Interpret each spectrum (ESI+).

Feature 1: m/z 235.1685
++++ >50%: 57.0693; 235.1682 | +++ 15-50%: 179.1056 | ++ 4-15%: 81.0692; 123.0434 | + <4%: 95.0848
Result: [M+H]+ of C15H22O2, probably 3,5-Ditert-butyl-4-hydroxybenzaldehyde, CC(C)(C)c1cc(C=O)cc(C(C)(C)C)c1O. Estimated probability 0.87. RT = 768 s.
Peak assignments: 235.1682: precursor; 179.1056: C11H15O2+; 123.0434: C7H7O2+; 81.0692: C6H9+; 57.0693: C4H9+
Ranked candidates for C15H22O2 [M+H]+: 87% 3,5-Ditert-butyl-4-hydroxybenzaldehyde, CC(C)(C)c1cc(C=O)cc(C(C)(C)C)c1O; 6% 3,5-Di-tert-butylsalicylaldehyde, CC(C)(C)c1cc(C=O)c(O)c(C(C)(C)C)c1; 7% other

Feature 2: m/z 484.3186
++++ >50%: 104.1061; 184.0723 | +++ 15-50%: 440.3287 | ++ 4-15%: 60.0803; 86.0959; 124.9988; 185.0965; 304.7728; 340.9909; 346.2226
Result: Small ions: 104.1061 C5H14NO+, 86.0959 C5H12N+, 60.0803 C3H10N+. Formula: undetermined. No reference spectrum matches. RT = 763 s

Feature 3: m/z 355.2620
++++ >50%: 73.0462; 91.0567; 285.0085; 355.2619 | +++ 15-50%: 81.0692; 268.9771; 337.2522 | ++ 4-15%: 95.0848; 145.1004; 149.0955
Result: Composition C24H35O2+; not identified further. A better scan would help confirm this. Some main peaks are unassigned, so the spectrum may be mixed. RT = 763 s

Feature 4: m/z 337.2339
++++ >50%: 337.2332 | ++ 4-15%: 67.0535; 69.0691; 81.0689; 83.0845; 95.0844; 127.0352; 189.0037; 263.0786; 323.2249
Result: Ion C18H34NaO4+, likely [M+Na]+ of C18H34O4; structure open. Estimated probability 0.78. RT = 763 s.
Peak assignments: 337.2332: precursor; 127.0352: C4H8NaO3+; 95.0844: C7H11+; 83.0845: C6H11+; 81.0689: C6H9+; 69.0691: C5H9+; 67.0535: C5H7+

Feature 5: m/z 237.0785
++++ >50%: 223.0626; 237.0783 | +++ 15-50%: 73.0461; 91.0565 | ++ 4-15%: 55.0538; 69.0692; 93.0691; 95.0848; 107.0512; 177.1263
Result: Reads as siloxane background ion. Estimated probability 0.95. RT = 769 s

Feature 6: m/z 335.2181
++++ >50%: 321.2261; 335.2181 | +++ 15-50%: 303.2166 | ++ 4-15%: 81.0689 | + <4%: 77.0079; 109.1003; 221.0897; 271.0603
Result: Tentative composition C18H32NaO4+. A better scan would help confirm this. Some main peaks are unassigned, so the spectrum may be mixed. RT = 766 s

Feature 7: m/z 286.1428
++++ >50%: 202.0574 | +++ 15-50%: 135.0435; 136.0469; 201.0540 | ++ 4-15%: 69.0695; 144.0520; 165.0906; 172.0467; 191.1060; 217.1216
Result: Composition C17H20NO3+; not identified further. Some main peaks are unassigned, so the spectrum may be mixed. RT = 760 s

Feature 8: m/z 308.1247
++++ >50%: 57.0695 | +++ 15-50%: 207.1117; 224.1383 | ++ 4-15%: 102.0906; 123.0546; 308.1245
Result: [M+Na]+ of C17H19NO3, probably Piperine, O=C(C=CC=Cc1ccc2c(c1)OCO2)N1CCCCC1. Estimated probability 0.80. RT = 760 s.
Peak assignments: 308.1245: precursor; 102.0906: C5H12NO+; 57.0695: C4H9+
Ranked candidates for C17H19NO3 [M+Na]+: 80% Piperine, O=C(C=CC=Cc1ccc2c(c1)OCO2)N1CCCCC1; 20% other

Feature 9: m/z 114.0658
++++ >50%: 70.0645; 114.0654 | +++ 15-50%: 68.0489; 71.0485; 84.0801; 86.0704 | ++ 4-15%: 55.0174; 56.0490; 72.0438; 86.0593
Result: Ion C4H8N3O+, likely [M+H]+ of C4H7N3O; structure open. RT = 768 s

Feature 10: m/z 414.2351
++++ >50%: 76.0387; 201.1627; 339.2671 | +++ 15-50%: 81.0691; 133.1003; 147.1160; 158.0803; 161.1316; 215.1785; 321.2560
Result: Tentative composition C21H33N3NaO4+. Another ion of the same compound would help confirm this. Estimated probability 0.63. RT = 762 s.
Peak assignments: 215.1785: C16H23+; 201.1627: C15H21+; 161.1316: C12H17+; 158.0803: C7H12NO3+; 147.1160: C11H15+; 133.1003: C10H13+; 81.0691: C6H9+; 76.0387: C2H6NO2+

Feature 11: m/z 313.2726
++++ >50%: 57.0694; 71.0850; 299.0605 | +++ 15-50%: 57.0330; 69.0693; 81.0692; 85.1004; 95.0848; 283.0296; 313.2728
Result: Probably MG 16:0, C19H38O4, as [M+H-H2O]+. Estimated probability 0.74. RT = 759 s.
Peak assignments: 313.2728: precursor; 95.0848: C7H11+; 85.1004: C6H13+; 81.0692: C6H9+; 71.0850: C5H11+; 69.0693: C5H9+; 57.0694: C4H9+; 57.0330: C3H5O+

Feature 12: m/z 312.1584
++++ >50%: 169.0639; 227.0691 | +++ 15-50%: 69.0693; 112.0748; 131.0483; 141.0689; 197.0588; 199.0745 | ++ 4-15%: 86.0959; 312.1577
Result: [M+H]+ of C19H21NO3, probably Piperettine, O=C(C=CC=CC=Cc1ccc2c(c1)OCO2)N1CCCCC1. Estimated probability 0.71. RT = 765 s.
Peak assignments: 312.1577: precursor; 227.0691: C14H11O3+; 199.0745: C13H11O2+; 197.0588: C13H9O2+; 169.0639: C12H9O+; 141.0689: C11H9+; 131.0483: C9H7O+; 112.0748: C6H10NO+; 86.0959: C5H12N+; 69.0693: C5H9+
Ranked candidates for C19H21NO3 [M+H]+: 71% Piperettine, O=C(C=CC=CC=Cc1ccc2c(c1)OCO2)N1CCCCC1; 29% other

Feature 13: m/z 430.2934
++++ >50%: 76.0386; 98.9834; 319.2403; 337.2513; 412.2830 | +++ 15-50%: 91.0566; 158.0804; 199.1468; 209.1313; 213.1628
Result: Composition C26H40NO4+; not identified further. Class: Steroids and steroid derivatives. Estimated probability 1.00. RT = 758 s.
Peak assignments: 412.2830: C26H38NO3+; 337.2513: C24H33O+; 319.2403: C24H31+; 213.1628: C16H21+; 209.1313: C16H17+; 199.1468: C15H19+; 158.0804: C7H12NO3+; 76.0386: C2H6NO2+

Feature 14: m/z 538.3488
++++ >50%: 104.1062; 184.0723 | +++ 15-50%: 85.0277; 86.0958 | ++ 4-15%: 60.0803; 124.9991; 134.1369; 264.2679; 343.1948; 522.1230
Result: Probably LPC 18:1;O, C26H52NO8P, as [M+H]+. Estimated probability 0.88. RT = 761 s.
Peak assignments: 184.0723: C5H15NO4P+; 124.9991: C2H6O4P+; 104.1062: C5H14NO+; 86.0958: C5H12N+; 85.0277: C4H5O2+; 60.0803: C3H10N+

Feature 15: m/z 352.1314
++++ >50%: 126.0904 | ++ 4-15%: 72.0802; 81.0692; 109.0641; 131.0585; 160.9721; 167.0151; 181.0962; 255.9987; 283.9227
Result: [M+H]+ of C16H21N3O4S; best candidate, uncertain: CCC1=C(C)CN(C(=O)NCCc2ccc(S(N)(=O)=O)cc2)C1=O. Estimated probability 0.59. RT = 759 s.
Peak assignments: 181.0962: C9H13N2O2+; 167.0151: C8H7O2S+; 131.0585: C8H7N2+; 126.0904: C7H12NO+; 109.0641: C7H9O+; 81.0692: C6H9+; 72.0802: C4H10N+
Ranked candidates for C16H21N3O4S [M+H]+: 59% CCC1=C(C)CN(C(=O)NCCc2ccc(S(N)(=O)=O)cc2)C1=O; 41% other

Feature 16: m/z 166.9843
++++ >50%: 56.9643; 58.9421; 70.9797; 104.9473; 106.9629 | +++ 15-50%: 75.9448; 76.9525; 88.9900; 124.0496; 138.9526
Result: Reads as inorganic or metal-containing ion. Estimated probability 0.80. RT = 769 s

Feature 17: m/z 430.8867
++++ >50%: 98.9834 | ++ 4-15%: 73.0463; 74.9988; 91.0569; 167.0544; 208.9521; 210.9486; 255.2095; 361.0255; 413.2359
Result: Reads as inorganic or metal-containing ion. Estimated probability 0.80. RT = 761 s

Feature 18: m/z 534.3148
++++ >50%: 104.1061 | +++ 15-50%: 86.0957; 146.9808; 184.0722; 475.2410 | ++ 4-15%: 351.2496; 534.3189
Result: A weak lead: LPC 16:0;O, C24H50NO8P, [M+Na]+. Estimated probability 0.97. RT = 756 s.
Peak assignments: 534.3189: precursor; 475.2410: C21H41NaO8P+; 351.2496: C21H35O4+; 146.9808: C2H5NaO4P+; 104.1061: C5H14NO+; 86.0957: C5H12N+

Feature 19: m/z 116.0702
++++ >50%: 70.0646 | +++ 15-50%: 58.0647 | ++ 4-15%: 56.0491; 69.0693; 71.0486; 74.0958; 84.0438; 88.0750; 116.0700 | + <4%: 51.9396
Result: [M+H]+ of C5H9NO2; best candidate, uncertain: Proline, O=C(O)C1CCCN1. Class: Carboxylic acids and derivatives. Estimated probability 0.69. RT = 768 s.
Peak assignments: 116.0700: precursor; 88.0750: C4H10NO+; 84.0438: C4H6NO+; 71.0486: C4H7O+; 70.0646: C4H8N+; 58.0647: C3H8N+; 56.0491: C3H6N+
Ranked candidates for C5H9NO2 [M+H]+: 69% Proline, O=C(O)C1CCCN1; 31% other

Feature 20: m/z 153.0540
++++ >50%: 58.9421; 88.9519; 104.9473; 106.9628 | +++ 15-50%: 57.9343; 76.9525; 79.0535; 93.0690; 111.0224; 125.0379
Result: Ion C8H9O3+, likely [M+H]+ of C8H8O3; structure open. Some main peaks are unassigned, so the spectrum may be mixed. RT = 762 s

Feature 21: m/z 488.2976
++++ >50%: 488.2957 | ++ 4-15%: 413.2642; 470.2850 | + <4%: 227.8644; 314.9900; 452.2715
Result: Likely glycocholic acid, CC(CCC(=O)NCC(=O)O)C1CCC2C3C(O)CC4CC(O)CCC4(C)C3CC(O)C12C or a close isomer (C26H43NO6, [M+Na]+). Class: Steroids and steroid derivatives. Estimated probability 0.82. RT = 758 s.
Peak assignments: 488.2957: precursor; 470.2850: C26H41NNaO5+; 413.2642: C24H38NaO4+
Ranked candidates for C26H43NO6 [M+Na]+: 14% glycocholic acid, CC(CCC(=O)NCC(=O)O)C1CCC2C3C(O)CC4CC(O)CCC4(C)C3CC(O)C12C; 13% CC(CCC(=O)NCC(=O)O)C1CCC2C3CC(O)C4CC(O)CCC4(C)C3CC(O)C12C; 6% glycohyocholic acid, CC(CCC(=O)NCC(=O)O)C1CCC2C3C(O)C(O)C4CC(O)CCC4(C)C3CCC12C; 4% CC(CCC(=O)NCC(=O)O)C1CCC2C3(O)CCC4CC(O)CCC4(C)C3CC(O)C12C; 63% other

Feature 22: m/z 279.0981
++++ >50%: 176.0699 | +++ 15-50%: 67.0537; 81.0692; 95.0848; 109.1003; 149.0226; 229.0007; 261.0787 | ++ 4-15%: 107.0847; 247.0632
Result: Small ions: 109.1003 C8H13+, 107.0847 C8H11+, 95.0848 C7H11+, 81.0692 C6H9+, 67.0537 C5H7+. Formula: undetermined. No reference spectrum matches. RT = 761 s

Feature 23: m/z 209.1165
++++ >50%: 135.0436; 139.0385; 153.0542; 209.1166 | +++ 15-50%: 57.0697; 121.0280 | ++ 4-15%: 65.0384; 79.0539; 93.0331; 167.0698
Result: Ion C12H17O3+, likely [M+H]+ of C12H16O3; structure open. Estimated probability 0.86. RT = 760 s.
Peak assignments: 209.1166: precursor; 167.0698: C9H11O3+; 153.0542: C8H9O3+; 139.0385: C7H7O3+; 135.0436: C8H7O2+; 121.0280: C7H5O2+; 93.0331: C6H5O+; 79.0539: C6H7+; 65.0384: C5H5+; 57.0697: C4H9+

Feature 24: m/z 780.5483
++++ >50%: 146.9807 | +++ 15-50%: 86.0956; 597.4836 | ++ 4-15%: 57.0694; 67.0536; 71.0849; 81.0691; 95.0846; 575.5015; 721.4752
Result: Ion C42H80NNaO8P+, likely [M+Na]+ of C42H80NO8P; structure open. Class: Glycerophospholipids. Estimated probability 0.82. RT = 762 s.
Peak assignments: 597.4836: C39H65O4+; 146.9807: C2H5NaO4P+; 95.0846: C7H11+; 86.0956: C5H12N+; 81.0691: C6H9+; 71.0849: C5H11+; 67.0536: C5H7+; 57.0694: C4H9+

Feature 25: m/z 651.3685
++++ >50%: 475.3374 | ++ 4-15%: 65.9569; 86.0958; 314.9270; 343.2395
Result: Tentative composition C33H56NaO11+. Estimated probability 0.81. RT = 759 s.
Peak assignments: 343.2395: C26H31+

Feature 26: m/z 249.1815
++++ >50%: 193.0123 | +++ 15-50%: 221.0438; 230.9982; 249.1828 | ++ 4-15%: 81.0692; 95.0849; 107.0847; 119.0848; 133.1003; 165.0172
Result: Composition C14H26NaO2+; not identified further. Another ion of the same compound would help confirm this. Some main peaks are unassigned, so the spectrum may be mixed. RT = 760 s

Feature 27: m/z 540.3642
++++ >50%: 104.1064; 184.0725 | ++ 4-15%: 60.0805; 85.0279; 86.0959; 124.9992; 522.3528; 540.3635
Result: Ion C26H55NO8P+, likely [M+H]+ of C26H54NO8P; structure open. Class: Glycerophospholipids. Estimated probability 0.94. RT = 763 s.
Peak assignments: 540.3635: precursor; 522.3528: C26H53NO7P+; 184.0725: C5H15NO4P+; 124.9992: C2H6O4P+; 104.1064: C5H14NO+; 86.0959: C5H12N+; 85.0279: C4H5O2+; 60.0805: C3H10N+

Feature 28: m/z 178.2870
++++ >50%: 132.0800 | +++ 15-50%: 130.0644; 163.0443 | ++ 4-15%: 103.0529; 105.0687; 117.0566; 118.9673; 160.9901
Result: Formula: undetermined. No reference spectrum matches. RT = 767 s

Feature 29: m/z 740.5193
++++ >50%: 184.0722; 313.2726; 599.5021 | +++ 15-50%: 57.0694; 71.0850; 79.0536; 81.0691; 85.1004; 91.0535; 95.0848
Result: Composition C41H75NO8P+; not identified further. Class: Glycerophospholipids. Estimated probability 1.00. RT = 759 s.
Peak assignments: 184.0722: C5H15NO4P+; 95.0848: C7H11+; 91.0535: C7H7+; 85.1004: C6H13+; 81.0691: C6H9+; 79.0536: C6H7+; 71.0850: C5H11+; 57.0694: C4H9+

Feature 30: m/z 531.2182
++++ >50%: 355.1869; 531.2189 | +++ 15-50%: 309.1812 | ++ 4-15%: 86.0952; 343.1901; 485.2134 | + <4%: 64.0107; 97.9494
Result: Ion C26H36NaO10+, likely [M+Na]+ of C26H36O10; structure open. Estimated probability 0.87. RT = 761 s.
Peak assignments: 531.2189: precursor; 355.1869: C22H27O4+; 309.1812: C19H26NaO2+

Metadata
Organism or sample type: Homo sapiens
Acquired on: Orbitrap Fusion Lumos
Method: C18 HSS T3, positive mode
Extract: cold ethanol protein precipitation
Group: suite 1 material B
Material: plasma (NIST RM 8231 suite)
Title: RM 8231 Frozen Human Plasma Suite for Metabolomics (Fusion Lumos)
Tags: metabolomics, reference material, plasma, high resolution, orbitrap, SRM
